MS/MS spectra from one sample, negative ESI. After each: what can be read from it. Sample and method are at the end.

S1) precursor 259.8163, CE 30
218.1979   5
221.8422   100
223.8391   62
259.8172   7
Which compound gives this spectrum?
Likely inorganic or metal-containing ion. A better scan would help confirm this. Estimated probability 0.78. RT = 0.6 min

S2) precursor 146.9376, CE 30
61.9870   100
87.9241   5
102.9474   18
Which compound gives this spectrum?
Likely inorganic or metal-containing ion. A better scan would help confirm this. Estimated probability 0.70. The spectrum may be mixed. RT = 0.6 min

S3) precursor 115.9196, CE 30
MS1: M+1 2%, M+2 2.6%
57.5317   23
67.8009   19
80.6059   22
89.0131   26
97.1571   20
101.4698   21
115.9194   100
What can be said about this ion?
Likely inorganic or metal-containing ion. A better scan would help confirm this. Estimated probability 0.75. RT = 0.6 min

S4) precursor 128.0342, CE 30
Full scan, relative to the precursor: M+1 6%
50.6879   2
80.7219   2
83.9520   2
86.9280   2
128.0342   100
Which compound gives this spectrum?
Best ion formula, uncertain: C5H6NO3-. A better scan would help confirm this. RT = 0.6 min

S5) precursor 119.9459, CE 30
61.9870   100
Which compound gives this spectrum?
Likely inorganic or metal-containing ion. Estimated probability 0.65. RT = 0.6 min

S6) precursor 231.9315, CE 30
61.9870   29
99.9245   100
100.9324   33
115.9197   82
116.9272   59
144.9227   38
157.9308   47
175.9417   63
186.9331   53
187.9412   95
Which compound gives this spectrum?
Likely inorganic or metal-containing ion. Estimated probability 0.80. RT = 0.6 min

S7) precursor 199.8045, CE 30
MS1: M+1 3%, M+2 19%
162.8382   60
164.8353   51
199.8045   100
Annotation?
Likely inorganic or metal-containing ion. A better scan would help confirm this. Estimated probability 0.78. RT = 0.6 min

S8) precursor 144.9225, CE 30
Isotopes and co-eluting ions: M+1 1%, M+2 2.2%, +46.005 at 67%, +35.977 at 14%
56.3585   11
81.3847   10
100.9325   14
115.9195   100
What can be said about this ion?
Likely inorganic or metal-containing ion. Estimated probability 0.80. RT = 0.6 min

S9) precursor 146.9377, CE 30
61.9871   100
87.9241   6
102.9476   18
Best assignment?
Likely inorganic or metal-containing ion. A better scan would help confirm this. Estimated probability 0.75. The spectrum may be mixed. RT = 0.6 min

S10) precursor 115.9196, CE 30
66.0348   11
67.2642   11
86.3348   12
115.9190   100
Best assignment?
Likely inorganic or metal-containing ion. A better scan would help confirm this. Estimated probability 0.75. RT = 0.6 min

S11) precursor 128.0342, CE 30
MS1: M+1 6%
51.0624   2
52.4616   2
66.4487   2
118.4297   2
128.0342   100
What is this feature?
Best ion formula, uncertain: C5H6NO3-. A better scan would help confirm this. RT = 0.7 min

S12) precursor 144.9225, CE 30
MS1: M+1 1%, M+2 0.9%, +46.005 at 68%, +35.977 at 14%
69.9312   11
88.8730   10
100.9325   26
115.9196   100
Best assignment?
Likely inorganic or metal-containing ion. Estimated probability 0.65. RT = 0.7 min

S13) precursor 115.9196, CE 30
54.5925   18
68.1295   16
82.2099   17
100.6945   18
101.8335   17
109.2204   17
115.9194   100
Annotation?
Likely inorganic or metal-containing ion. A better scan would help confirm this. Estimated probability 0.57. RT = 0.7 min

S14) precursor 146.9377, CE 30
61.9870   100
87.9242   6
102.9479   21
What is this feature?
Likely inorganic or metal-containing ion. A better scan would help confirm this. Estimated probability 0.76. The spectrum may be mixed. RT = 0.7 min

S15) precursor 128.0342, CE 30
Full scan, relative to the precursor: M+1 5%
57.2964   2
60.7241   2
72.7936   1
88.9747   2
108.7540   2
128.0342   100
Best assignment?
Best ion formula, uncertain: C5H6NO3-. A better scan would help confirm this. RT = 0.7 min

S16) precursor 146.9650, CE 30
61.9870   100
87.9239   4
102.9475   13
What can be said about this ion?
Likely inorganic or metal-containing ion. A better scan would help confirm this. Estimated probability 0.72. RT = 0.7 min

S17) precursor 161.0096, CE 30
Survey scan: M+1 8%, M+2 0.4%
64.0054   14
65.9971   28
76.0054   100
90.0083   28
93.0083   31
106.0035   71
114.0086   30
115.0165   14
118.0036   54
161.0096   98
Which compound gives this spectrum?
Neutral losses: HNCO to 118.0036. RT = 0.8 min

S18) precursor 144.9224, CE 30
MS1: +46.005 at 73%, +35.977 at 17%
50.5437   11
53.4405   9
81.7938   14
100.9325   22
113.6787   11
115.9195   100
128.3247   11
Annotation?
Likely inorganic or metal-containing ion. Estimated probability 0.80. RT = 0.8 min

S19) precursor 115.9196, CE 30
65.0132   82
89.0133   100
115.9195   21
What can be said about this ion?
Likely inorganic or metal-containing ion. A better scan would help confirm this. Estimated probability 0.72. The spectrum may be mixed. RT = 0.8 min

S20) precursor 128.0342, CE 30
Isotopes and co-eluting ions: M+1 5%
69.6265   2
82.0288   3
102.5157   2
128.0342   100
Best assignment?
Best ion formula, uncertain: C5H6NO3-. A better scan would help confirm this. RT = 0.8 min

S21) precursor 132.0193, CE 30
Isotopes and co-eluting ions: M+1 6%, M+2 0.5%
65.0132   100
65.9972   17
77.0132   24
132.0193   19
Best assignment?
Likely formula C6H3N3O ([M-H]-, ion C6H2N3O-). Estimated probability 0.83. RT = 0.8 min.
Fragment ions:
  132.0193: C6H2N3O- (precursor)
  77.0132: C4HN2-
  65.9972: C3NO-
  65.0132: C3HN2-
Possible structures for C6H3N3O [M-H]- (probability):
  2-oxopropane-1,1,3-tricarbonitrile, N#CCC(=O)C(C#N)C#N 0.10
  2-(iminomethylidene)-3-oxopentanedinitrile, N#CCC(=O)C(=C=N)C#N 0.05
  imidazo[4,5-c]pyridin-4-one, O=C1N=CC=C2N=CN=C12 0.05
  something else 0.80

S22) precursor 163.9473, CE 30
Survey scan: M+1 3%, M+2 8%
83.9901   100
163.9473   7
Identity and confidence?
Ranked ion formulas (unconfirmed): C3H2NO3S2- 0.69. Top candidate: [M-H]- of C3H3NO3S2. Neutral losses: SO3 to 83.9901. RT = 0.8 min

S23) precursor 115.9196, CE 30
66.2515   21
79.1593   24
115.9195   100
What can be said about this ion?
Likely inorganic or metal-containing ion. A better scan would help confirm this. Estimated probability 0.77. RT = 0.8 min

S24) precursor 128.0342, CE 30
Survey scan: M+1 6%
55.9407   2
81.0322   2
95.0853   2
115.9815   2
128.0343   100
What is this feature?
Best ion formula, uncertain: C5H6NO3-. A better scan would help confirm this. RT = 0.8 min

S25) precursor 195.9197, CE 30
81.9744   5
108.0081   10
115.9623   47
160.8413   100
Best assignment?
Likely inorganic or metal-containing ion. Estimated probability 0.80. The spectrum may be mixed. RT = 0.8 min

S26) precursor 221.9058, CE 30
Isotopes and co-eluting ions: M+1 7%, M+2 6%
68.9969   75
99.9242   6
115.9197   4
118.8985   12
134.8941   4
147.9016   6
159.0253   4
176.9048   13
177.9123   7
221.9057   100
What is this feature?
Likely inorganic or metal-containing ion. Estimated probability 0.80. RT = 0.9 min

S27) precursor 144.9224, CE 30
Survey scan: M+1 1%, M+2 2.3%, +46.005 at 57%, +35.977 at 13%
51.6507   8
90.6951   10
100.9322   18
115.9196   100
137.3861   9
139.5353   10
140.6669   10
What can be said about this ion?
Likely inorganic or metal-containing ion. Estimated probability 0.80. RT = 0.9 min

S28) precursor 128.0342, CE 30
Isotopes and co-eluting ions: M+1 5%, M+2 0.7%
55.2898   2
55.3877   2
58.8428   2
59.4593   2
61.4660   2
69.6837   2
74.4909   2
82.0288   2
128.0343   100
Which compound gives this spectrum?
Best ion formula, uncertain: C5H6NO3-. A better scan would help confirm this. RT = 0.9 min

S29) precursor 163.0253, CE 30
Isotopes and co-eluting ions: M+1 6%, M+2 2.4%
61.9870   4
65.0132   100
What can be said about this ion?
Best ion formula, uncertain: C5H7O6-. Another ion of the same compound would help confirm this. Much of the strong signal is not assigned to this ion. RT = 0.9 min

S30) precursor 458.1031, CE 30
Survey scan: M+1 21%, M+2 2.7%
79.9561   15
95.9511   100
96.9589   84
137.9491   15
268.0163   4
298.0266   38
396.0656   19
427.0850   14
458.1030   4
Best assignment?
Ranked ion formulas (unconfirmed): C19H25NO8PS- 0.35; C21H20N3O7S- 0.26. RT = 0.9 min

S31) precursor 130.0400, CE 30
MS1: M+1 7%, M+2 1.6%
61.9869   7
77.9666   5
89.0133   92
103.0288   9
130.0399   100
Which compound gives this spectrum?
Likely formula C7H5N3 ([M-H]-, ion C7H4N3-). Estimated probability 0.86. RT = 0.9 min

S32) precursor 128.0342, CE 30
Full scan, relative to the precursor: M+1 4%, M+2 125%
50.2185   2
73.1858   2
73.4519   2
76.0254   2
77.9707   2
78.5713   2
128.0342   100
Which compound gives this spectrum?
Best ion formula, uncertain: C5H6NO3-. A better scan would help confirm this. RT = 0.9 min

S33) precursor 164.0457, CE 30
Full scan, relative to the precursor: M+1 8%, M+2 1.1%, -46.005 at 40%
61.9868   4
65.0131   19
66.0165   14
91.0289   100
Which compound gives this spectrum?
Best ion formula, uncertain: C7H6N3O2-. Another ion of the same compound would help confirm this. Estimated probability 0.85. RT = 1.0 min.
Fragment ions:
  91.0289: C5H3N2-
  65.0131: C3HN2-

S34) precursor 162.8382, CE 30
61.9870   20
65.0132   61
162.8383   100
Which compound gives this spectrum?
Likely inorganic or metal-containing ion. A better scan would help confirm this. Estimated probability 0.78. The spectrum may be mixed. RT = 1.0 min

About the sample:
Organism or sample type: Arabidopsis thaliana
Mass spectrometer: Thermo Q Exactive HF hybrid Orbitrap
Preparation in this study: Lyophilized tissue extracted with methanol/MTBE/water; lipids on CSH C18 positive mode, polar metabolites on BEH amide HILIC in positive and negative mode, Thermo Q Exactive HF.
Method: HILIC amide, negative mode
Material: plant tissue
Dataset: Arabidopsis Nit1 knockout metabolomics
